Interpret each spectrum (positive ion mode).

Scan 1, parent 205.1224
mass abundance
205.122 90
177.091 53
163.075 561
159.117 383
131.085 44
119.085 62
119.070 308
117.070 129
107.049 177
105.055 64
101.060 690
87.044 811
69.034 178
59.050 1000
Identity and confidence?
Ion C13H17O2+, likely [M+H]+ of C13H16O2; structure open. Estimated probability 0.77. Eluted at 159 s.
Chance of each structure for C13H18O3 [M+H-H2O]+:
  2-Hydroxyibuprofen, CC(C(=O)O)c1ccc(CC(C)(C)O)cc1 (10%)
  not listed (90%)
Assigned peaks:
  205.122 precursor
  177.091 C11H13O2+ (loss of C2H4)
  163.075 C10H11O2+ (loss of C3H6)
  159.117 C12H15+ (loss of CH2O2)
  131.085 C10H11+ (loss of C3H6O2)
  119.085 C9H11+ (loss of C4H6O2)
  117.070 C9H9+ (loss of C4H8O2)
  107.049 C7H7O+ (loss of C6H10O)
  101.060 C5H9O2+ (loss of C8H8)
  87.044 C4H7O2+ (loss of C9H10)
  69.034 C4H5O+ (loss of C9H12O)
  59.050 C3H7O+ (loss of C10H10O)

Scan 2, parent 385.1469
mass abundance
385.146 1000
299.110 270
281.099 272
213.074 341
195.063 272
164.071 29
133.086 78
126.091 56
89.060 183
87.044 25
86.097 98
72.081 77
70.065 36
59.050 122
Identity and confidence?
Low-mass fragments fit 133.086 C6H13O3+, 126.091 C7H12NO+, 89.060 C4H9O2+, 87.044 C4H7O2+, 86.097 C5H12N+, 72.081 C4H10N+, 70.065 C4H8N+, 59.050 C3H7O+. Eluted at 160 s.

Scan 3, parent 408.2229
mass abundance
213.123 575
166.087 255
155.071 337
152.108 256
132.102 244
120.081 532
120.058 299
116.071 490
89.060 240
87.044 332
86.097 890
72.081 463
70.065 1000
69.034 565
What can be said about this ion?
Composition C18H34NO9+; not identified further. Class: Carboxylic acids and derivatives. A better scan would help confirm this. Estimated probability 0.95. Eluted at 160 s.
Assigned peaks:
  166.087 C9H12NO2+
  155.071 C8H11O3+
  152.108 C9H14NO+
  120.058 C8H8O+•
  89.060 C4H9O2+
  87.044 C4H7O2+
  69.034 C4H5O+

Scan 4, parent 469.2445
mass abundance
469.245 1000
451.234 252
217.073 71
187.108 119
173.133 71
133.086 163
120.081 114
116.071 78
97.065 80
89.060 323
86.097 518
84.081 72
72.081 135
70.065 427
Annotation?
Mass differences fit H2O to 451.234. Tentative formulas, best first: C25H33N4O5+ 0.54. If right, neutral C25H32N4O5, [M+H]+. If C25H33N4O5+: main product ions: 451.234 C25H31N4O4+, 217.073 C10H9N4O2+, 187.108 C8H15N2O3+, 173.133 C13H17+, 120.081 C8H10N+, 116.071 C5H10NO2+, 97.065 C6H9O+, 86.097 C5H12N+, 84.081 C5H10N+, 72.081 C4H10N+, 70.065 C4H8N+. Eluted at 160 s.

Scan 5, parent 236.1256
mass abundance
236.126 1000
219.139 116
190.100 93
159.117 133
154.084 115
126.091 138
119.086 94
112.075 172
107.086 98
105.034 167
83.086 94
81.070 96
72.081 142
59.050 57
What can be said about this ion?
Ion formula probably C11H19NNaO3+. This ion alone may not settle the call. Estimated probability 0.69. Eluted at 160 s.
Assigned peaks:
  236.126 precursor
  154.084 C6H13NNaO2+ (loss of C5H6O)
  126.091 C7H12NO+ (loss of C4H7NaO2)
  119.086 C9H11+ (loss of C2H8NNaO3)
  112.075 C6H10NO+ (loss of C5H9NaO2)
  107.086 C8H11+ (loss of C3H8NNaO3)
  105.034 C7H5O+ (loss of C4H14NNaO2)
  83.086 C6H11+ (loss of C5H8NNaO3)
  81.070 C6H9+ (loss of C5H10NNaO3)
  72.081 C4H10N+ (loss of C7H9NaO3)
  59.050 C3H7O+ (loss of C8H12NNaO2)

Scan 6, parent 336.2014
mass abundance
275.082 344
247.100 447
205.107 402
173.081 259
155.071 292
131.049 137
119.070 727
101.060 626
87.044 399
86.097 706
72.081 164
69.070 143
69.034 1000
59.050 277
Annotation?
Ion formula probably C15H30NO7+. Estimated probability 0.57. Eluted at 160 s.
Assigned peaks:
  205.107 C9H17O5+ (loss of C6H13NO2)
  173.081 C8H13O4+ (loss of C7H17NO3)
  155.071 C8H11O3+ (loss of C7H19NO4)
  131.049 C9H7O+
  119.070 C5H11O3+
  101.060 C5H9O2+
  87.044 C4H7O2+
  86.097 C5H12N+
  72.081 C4H10N+
  69.070 C5H9+
  69.034 C4H5O+
  59.050 C3H7O+

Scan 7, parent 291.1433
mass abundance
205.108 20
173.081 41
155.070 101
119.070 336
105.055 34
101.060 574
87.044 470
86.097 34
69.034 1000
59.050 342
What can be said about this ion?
[M+H]+ of C13H22O7; best candidate, uncertain: COC(=O)CC(C)OC(=O)CC(C)OC(=O)CC(C)O. Class: Carboxylic acids and derivatives. Estimated probability 0.54. Eluted at 161 s.
Chance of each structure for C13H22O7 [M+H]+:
  COC(=O)CC(C)OC(=O)CC(C)OC(=O)CC(C)O (54%)
  3-[3-(4-hydroxybutanoyloxy)pentanoyloxy]butanoic acid, CCC(CC(=O)OC(C)CC(=O)O)OC(=O)CCCO (4%)
  not listed (42%)
Assigned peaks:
  173.081 C8H13O4+ (loss of C5H10O3)
  155.070 C8H11O3+ (loss of C5H12O4)
  119.070 C5H11O3+ (loss of C8H12O4)
  101.060 C5H9O2+ (loss of C8H14O5)
  87.044 C4H7O2+
  69.034 C4H5O+
  59.050 C3H7O+

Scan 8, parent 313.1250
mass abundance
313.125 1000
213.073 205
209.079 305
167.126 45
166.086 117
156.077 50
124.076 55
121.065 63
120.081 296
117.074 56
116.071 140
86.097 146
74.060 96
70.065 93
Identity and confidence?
Low-mass fragments fit 156.077 C6H10N3O2+, 116.071 C5H10NO2+, 86.097 C5H12N+, 74.060 C3H8NO+, 70.065 C4H8N+. Tentative formulas, best first: C11H17N6O5+ 0.16. Eluted at 161 s.

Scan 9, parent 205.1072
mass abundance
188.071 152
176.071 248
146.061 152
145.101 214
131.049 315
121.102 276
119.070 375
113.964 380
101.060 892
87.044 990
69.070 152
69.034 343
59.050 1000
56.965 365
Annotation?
Mass differences fit C6H10O4 to 59.050. Low-mass fragments fit 119.070 C5H11O3+, 101.060 C5H9O2+, 87.044 C4H7O2+, 69.070 C5H9+, 69.034 C4H5O+, 59.050 C3H7O+. Eluted at 161 s.

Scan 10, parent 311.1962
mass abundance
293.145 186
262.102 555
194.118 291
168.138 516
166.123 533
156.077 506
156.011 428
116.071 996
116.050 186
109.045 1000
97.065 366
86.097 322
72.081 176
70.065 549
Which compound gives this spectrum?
Ion C16H27N2O4+, likely [M+H]+ of C16H26N2O4; structure open. Class: Carboxylic acids and derivatives. Estimated probability 0.96. Eluted at 162 s.
Chance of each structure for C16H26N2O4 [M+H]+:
  CCCC=CC(=O)NC(C(=O)N1CCCC1C(=O)O)C(C)C (in silico) (11%)
  not listed (89%)
Assigned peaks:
  194.118 C11H16NO2+ (loss of C5H11NO2)
  168.138 C10H18NO+ (loss of C6H9NO3)
  166.123 C10H16NO+ (loss of C6H11NO3)
  116.071 C5H10NO2+ (loss of C11H17NO2)
  116.050 C8H6N+ (loss of C8H21NO4)
  97.065 C6H9O+
  86.097 C5H12N+
  72.081 C4H10N+
  70.065 C4H8N+

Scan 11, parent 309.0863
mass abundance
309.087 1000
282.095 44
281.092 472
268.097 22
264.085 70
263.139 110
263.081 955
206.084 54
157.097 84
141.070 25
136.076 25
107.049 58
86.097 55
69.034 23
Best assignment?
Likely Flazin, O=C(O)c1cc2c([nH]c3ccccc32)c(-c2ccc(CO)o2)n1 (C17H12N2O4, [M+H]+). Estimated probability 0.73. Eluted at 162 s.
Chance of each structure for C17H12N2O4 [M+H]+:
  Flazin, O=C(O)c1cc2c([nH]c3ccccc32)c(-c2ccc(CO)o2)n1 (73%)
  not listed (27%)
Assigned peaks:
  309.087 precursor
  281.092 C16H13N2O3+ (loss of CO)
  263.081 C16H11N2O2+ (loss of CH2O2)
  107.049 C7H7O+

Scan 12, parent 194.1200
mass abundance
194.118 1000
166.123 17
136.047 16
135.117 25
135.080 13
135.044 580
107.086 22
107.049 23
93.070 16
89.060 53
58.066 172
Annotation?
Ion C11H16NO2+, likely [M+H]+ of C11H15NO2; structure open. Estimated probability 0.82. Eluted at 164 s.
Chance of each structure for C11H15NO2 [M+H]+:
  Butyl 4-aminobenzoate, CCCCOC(=O)c1ccc(N)cc1 (20%)
  pentyl pyridine-4-carboxylate, CCCCCOC(=O)c1ccncc1 (4%)
  not listed (76%)
Assigned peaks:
  194.118 precursor
  135.117 C10H15+ (loss of CHNO2)
  135.044 C8H7O2+ (loss of C3H9N)
  107.049 C7H7O+ (loss of C4H9NO)
  58.066 C3H8N+ (loss of C8H8O2)

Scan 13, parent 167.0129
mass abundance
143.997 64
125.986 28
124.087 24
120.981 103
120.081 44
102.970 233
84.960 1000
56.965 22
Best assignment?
Reads as inorganic or metal-containing ion. Estimated probability 0.80. Eluted at 165 s.

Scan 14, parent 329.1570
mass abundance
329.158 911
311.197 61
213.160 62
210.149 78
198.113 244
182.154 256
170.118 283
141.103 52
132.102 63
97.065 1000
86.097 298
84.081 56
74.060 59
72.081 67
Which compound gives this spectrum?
Low-mass fragments fit 141.103 C7H13N2O+, 132.102 C6H14NO2+, 97.065 C6H9O+, 86.097 C5H12N+, 84.081 C5H10N+, 74.060 C3H8NO+, 72.081 C4H10N+. Tentative formulas, best first: C12H21N6O5+ 0.17. Eluted at 166 s.

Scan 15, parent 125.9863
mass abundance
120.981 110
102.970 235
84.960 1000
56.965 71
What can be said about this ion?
Probably not a sample metabolite as such: calcium adduct ion, CaC3H4NO2+. Estimated probability 0.65. Eluted at 167 s.

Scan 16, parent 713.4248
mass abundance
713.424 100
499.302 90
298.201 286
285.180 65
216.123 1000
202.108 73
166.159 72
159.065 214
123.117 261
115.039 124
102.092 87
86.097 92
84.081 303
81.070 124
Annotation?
Ion formula probably C36H61N2O12+. Estimated probability 0.67. Eluted at 169 s.
Assigned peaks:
  713.424 precursor
  499.302 C25H43N2O8+
  298.201 C16H28NO4+
  285.180 C14H25N2O4+
  216.123 C10H18NO4+
  202.108 C9H16NO4+
  166.159 C11H20N+
  159.065 C7H11O4+
  123.117 C9H15+
  115.039 C5H7O3+
  102.092 C5H12NO+
  86.097 C5H12N+
  84.081 C5H10N+
  81.070 C6H9+

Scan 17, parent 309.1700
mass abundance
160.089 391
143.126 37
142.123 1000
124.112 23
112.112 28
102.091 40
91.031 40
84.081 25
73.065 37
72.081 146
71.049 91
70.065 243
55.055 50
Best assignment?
Low-mass fragments fit 142.123 C8H16NO+, 72.081 C4H10N+, 71.049 C4H7O+, 70.065 C4H8N+. Eluted at 169 s.

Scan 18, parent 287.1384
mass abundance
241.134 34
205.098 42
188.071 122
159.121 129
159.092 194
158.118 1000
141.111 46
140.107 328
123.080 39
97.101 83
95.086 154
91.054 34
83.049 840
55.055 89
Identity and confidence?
Composition C16H19N2O3+; not identified further. Estimated probability 1.00. Eluted at 169 s.
Assigned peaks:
  205.098 C11H13N2O2+ (loss of C5H6O)
  188.071 C11H10NO2+ (loss of C5H9NO)
  159.092 C10H11N2+ (loss of C6H8O3)
  140.107 C8H14NO+ (loss of C8H5NO2)
  97.101 C7H13+ (loss of C9H6N2O3)
  95.086 C7H11+ (loss of C9H8N2O3)
  83.049 C5H7O+
  55.055 C4H7+

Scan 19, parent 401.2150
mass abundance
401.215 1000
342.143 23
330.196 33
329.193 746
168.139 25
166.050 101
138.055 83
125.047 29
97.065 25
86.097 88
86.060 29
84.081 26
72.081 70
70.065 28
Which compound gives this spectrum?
Low-mass fragments fit 86.097 C5H12N+, 72.081 C4H10N+. Eluted at 170 s.

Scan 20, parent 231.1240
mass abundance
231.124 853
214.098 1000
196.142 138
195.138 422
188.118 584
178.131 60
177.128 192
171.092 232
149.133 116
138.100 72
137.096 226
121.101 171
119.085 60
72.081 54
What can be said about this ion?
Mass differences fit NH3 to 214.098, HNCO to 188.118. Low-mass fragments fit 171.092 C11H11N2+, 121.101 C9H13+, 72.081 C4H10N+. Eluted at 170 s.

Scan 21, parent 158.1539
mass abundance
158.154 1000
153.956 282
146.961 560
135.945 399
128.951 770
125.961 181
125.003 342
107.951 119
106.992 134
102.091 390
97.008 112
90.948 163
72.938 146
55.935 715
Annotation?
Composition C9H20NO+; not identified further. A better scan would help confirm this. Much of the strong signal is not assigned to this ion. Eluted at 170 s.

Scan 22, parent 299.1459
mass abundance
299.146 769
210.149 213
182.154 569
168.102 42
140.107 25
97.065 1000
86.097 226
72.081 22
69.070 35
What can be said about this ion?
Low-mass fragments fit 97.065 C6H9O+, 86.097 C5H12N+. Eluted at 171 s.

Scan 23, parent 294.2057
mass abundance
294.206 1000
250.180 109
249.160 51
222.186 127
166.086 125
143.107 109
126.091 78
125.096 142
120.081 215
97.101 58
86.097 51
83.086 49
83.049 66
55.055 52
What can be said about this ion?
Ion formula probably C17H28NO3+. Estimated probability 0.88. Eluted at 171 s.
Assigned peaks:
  294.206 precursor
  250.180 C15H24NO2+ (loss of C2H4O)
  222.186 C14H24NO+ (loss of C3H4O2)
  166.086 C9H12NO2+ (loss of C8H16O)
  143.107 C8H15O2+ (loss of C9H13NO)
  126.091 C7H12NO+ (loss of C10H16O2)
  125.096 C8H13O+ (loss of C9H15NO2)
  120.081 C8H10N+ (loss of C9H18O3)
  97.101 C7H13+ (loss of C10H15NO3)
  86.097 C5H12N+
  83.086 C6H11+
  83.049 C5H7O+
  55.055 C4H7+

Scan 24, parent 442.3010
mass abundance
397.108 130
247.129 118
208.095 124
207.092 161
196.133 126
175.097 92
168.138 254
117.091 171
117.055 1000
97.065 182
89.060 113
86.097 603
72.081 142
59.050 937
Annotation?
Ion formula probably C20H44NO9+. Estimated probability 0.76. Eluted at 172 s.
Assigned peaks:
  196.133 C11H18NO2+
  175.097 C8H15O4+
  168.138 C10H18NO+
  117.091 C6H13O2+
  117.055 C5H9O3+
  97.065 C6H9O+
  89.060 C4H9O2+
  59.050 C3H7O+

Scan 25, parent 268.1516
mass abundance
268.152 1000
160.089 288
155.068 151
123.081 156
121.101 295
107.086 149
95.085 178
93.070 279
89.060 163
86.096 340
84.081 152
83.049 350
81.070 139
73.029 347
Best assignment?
Ion formula probably C12H23NNaO4+. This ion alone may not settle the call. Estimated probability 0.85. Eluted at 172 s.
Assigned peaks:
  268.152 precursor
  160.089 C11H12O+•
  155.068 C6H12NaO3+ (loss of C6H11NO)
  123.081 C8H11O+ (loss of C4H12NNaO3)
  121.101 C9H13+ (loss of C3H10NNaO4)
  107.086 C8H11+ (loss of C4H12NNaO4)
  95.085 C7H11+ (loss of C5H12NNaO4)
  93.070 C7H9+ (loss of C5H14NNaO4)
  89.060 C4H9O2+ (loss of C8H14NNaO2)
  86.096 C5H12N+ (loss of C7H11NaO4)
  84.081 C5H10N+ (loss of C7H13NaO4)
  83.049 C5H7O+ (loss of C7H16NNaO3)
  81.070 C6H9+ (loss of C6H14NNaO4)
  73.029 C3H5O2+ (loss of C9H18NNaO2)

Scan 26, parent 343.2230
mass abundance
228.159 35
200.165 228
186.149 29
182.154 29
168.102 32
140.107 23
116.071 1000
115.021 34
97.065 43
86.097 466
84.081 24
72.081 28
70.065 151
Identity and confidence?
Ion formula probably C17H31N2O5+. This ion alone may not settle the call. Estimated probability 0.89. Eluted at 173 s.
Assigned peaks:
  200.165 C11H22NO2+ (loss of C6H9NO3)
  116.071 C5H10NO2+
  97.065 C6H9O+
  86.097 C5H12N+
  70.065 C4H8N+

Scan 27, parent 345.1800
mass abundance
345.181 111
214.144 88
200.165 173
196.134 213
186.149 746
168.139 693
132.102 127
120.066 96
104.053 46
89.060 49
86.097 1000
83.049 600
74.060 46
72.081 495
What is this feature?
Ion formula probably C19H25N2O4+. A better scan would help confirm this. Estimated probability 0.77. Eluted at 176 s.
Chance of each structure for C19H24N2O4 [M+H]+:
  CCC1(CC(=O)O)CCCN2CCC3(OC1=O)c1ccccc1NC23 (in silico) (8%)
  CCc1c(C2CCCCc3c2[nH]c(C(=O)O)c3C)[nH]c(C(=O)O)c1C (3%)
  not listed (89%)
Assigned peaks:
  345.181 precursor
  214.144 C11H20NO3+ (loss of C8H5NO)
  196.134 C11H18NO2+ (loss of C8H7NO2)
  186.149 C10H20NO2+ (loss of C9H5NO2)
  168.139 C10H18NO+ (loss of C9H7NO3)
  132.102 C6H14NO2+
  120.066 C4H10NO3+
  86.097 C5H12N+
  83.049 C5H7O+
  74.060 C3H8NO+
  72.081 C4H10N+

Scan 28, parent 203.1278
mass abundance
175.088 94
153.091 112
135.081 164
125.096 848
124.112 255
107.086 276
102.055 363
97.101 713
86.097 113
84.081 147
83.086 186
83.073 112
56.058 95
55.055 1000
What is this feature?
Low-mass fragments fit 125.096 C8H13O+, 124.112 C8H14N+, 97.101 C7H13+, 86.097 C5H12N+, 84.081 C5H10N+, 83.086 C6H11+, 55.055 C4H7+. Eluted at 176 s.

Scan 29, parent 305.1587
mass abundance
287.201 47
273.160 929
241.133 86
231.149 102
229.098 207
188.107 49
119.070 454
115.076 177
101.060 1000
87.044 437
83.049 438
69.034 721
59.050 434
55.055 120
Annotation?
Ion C14H25O7+, likely [M+H]+ of C14H24O7; structure open. Estimated probability 0.78. Eluted at 178 s.
Assigned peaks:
  119.070 C5H11O3+ (loss of C9H14O4)
  115.076 C6H11O2+ (loss of C8H14O5)
  101.060 C5H9O2+
  87.044 C4H7O2+
  83.049 C5H7O+
  69.034 C4H5O+
  59.050 C3H7O+
  55.055 C4H7+

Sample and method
Source given for the study: environmental samples
Acquired on: Q Exactive
Preparation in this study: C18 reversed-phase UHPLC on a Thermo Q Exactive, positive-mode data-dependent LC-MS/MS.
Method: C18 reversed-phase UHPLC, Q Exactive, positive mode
Study: EMP 500 Metabolomics
